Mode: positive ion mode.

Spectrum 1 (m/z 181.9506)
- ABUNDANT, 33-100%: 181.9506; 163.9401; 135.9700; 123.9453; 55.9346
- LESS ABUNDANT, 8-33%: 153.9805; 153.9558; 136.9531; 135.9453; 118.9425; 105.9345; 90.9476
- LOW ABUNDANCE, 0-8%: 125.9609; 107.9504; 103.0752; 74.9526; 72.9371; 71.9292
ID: Reads as inorganic or metal-containing ion. tR 2.0 min.

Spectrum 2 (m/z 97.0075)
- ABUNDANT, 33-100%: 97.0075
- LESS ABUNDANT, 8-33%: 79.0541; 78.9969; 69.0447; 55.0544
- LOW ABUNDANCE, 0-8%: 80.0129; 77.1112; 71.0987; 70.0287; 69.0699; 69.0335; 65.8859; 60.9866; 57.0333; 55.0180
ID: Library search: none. Formula: undetermined. Mass differences fit H2O to 78.9969, 2 H2O to 60.9866. tR 2.2 min.

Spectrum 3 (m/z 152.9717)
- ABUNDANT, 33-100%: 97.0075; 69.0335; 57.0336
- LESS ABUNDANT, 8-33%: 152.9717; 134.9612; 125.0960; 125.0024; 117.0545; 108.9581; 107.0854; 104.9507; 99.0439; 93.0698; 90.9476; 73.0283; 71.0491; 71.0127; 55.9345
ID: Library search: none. Formula: undetermined. Mass differences fit H2O to 134.9612. tR 2.2 min.

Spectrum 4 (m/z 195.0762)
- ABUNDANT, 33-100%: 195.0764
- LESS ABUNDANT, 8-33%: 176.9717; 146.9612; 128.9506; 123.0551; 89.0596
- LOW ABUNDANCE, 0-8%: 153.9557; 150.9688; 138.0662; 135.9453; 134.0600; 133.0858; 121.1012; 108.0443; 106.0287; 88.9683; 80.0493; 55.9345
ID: Likely formula C9H11N2O3 ([M]+, ion C9H11N2O3+). tR 2.3 min.

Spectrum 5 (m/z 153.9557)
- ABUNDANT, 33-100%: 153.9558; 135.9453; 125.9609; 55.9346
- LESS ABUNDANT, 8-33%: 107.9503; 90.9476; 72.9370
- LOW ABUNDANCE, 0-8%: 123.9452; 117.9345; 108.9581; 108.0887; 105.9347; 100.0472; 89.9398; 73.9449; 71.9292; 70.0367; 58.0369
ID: Likely iron adduct ion: FeC2H5NO2Na+. tR 2.3 min.

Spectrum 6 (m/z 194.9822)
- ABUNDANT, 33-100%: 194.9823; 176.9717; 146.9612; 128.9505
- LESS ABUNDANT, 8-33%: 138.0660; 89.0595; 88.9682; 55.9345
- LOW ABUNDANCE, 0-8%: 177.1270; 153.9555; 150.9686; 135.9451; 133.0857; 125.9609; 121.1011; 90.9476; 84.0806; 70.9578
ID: Reads as inorganic or metal-containing ion. tR 2.3 min.

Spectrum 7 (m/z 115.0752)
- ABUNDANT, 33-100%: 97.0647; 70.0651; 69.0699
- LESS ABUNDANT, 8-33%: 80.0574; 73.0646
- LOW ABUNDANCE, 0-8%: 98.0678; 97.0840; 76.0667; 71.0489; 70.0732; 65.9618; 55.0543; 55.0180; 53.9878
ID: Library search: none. Formula: undetermined. Mass differences fit H2O to 97.0647, C2H2O to 73.0646, CH2O2 to 69.0699. Fragments with one fitting formula: 97.0647 C6H9O+, 73.0646 C4H9O+, 70.0651 C4H8N+, 69.0699 C5H9+, 55.0543 C4H7+, 55.0180 C3H3O+. Possible markers: 70.0651 (proline immonium). tR 2.3 min.

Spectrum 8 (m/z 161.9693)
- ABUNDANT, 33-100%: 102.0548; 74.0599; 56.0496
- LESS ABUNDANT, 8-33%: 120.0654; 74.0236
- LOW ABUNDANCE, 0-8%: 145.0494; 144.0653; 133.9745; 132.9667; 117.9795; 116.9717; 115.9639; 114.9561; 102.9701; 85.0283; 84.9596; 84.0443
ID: Reads as inorganic or metal-containing ion. This scan alone may not settle the call. tR 2.3 min.

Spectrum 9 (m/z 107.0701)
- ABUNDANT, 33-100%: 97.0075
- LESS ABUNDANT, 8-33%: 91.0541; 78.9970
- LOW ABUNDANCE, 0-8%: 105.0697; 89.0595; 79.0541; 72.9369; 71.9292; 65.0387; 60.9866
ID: Likely formula C4H10O3 ([M+H]+, ion C4H11O3+). Much of the strong signal is not assigned to this ion. tR 2.4 min.

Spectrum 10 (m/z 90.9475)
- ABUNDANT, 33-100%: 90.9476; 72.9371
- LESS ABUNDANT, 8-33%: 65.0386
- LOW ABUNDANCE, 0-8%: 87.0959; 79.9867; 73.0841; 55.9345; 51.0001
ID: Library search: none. Formula: undetermined. Mass differences fit H2O to 72.9371. tR 2.4 min.

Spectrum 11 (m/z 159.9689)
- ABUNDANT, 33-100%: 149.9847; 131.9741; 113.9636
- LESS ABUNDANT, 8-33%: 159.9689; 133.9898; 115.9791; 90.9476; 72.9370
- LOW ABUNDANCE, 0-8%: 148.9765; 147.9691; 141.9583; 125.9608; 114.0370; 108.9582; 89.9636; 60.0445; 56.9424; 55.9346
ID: Reads as inorganic or metal-containing ion. tR 2.4 min.

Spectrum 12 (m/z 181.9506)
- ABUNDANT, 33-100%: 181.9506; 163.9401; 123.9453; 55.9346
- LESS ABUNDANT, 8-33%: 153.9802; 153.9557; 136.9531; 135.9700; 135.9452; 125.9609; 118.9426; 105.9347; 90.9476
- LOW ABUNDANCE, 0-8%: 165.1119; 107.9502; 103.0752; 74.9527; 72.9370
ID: Reads as inorganic or metal-containing ion. tR 2.4 min.

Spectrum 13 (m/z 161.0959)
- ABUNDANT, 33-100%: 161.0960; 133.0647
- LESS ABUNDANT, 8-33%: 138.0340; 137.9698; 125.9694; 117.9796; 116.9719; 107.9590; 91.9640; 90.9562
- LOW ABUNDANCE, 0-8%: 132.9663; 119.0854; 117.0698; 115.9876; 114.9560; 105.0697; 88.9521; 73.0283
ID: The ion is C11H13O+. tR 2.4 min.

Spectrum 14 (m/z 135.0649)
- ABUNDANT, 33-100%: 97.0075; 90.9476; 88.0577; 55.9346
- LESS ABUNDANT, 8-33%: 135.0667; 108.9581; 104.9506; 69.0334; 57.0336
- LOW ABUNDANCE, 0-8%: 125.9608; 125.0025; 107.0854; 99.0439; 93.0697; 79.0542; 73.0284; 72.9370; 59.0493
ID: Likely formula C5H10O4 ([M+H]+, ion C5H11O4+). Much of the strong signal is not assigned to this ion. tR 2.5 min.

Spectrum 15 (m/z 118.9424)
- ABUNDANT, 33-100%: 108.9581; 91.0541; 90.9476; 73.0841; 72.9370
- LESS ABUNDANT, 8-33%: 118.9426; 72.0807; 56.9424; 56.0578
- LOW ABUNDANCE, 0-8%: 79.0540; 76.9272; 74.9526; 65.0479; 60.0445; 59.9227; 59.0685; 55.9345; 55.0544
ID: Reads as inorganic or metal-containing ion. tR 2.5 min.

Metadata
Organism or sample type: Komagataella phaffii
MS platform: Q Exactive HF
Method: reverse phase, positive mode, DDA, Q Exactive HF
Data set: Komagataella phaffii metabolites RP ACN
MassIVE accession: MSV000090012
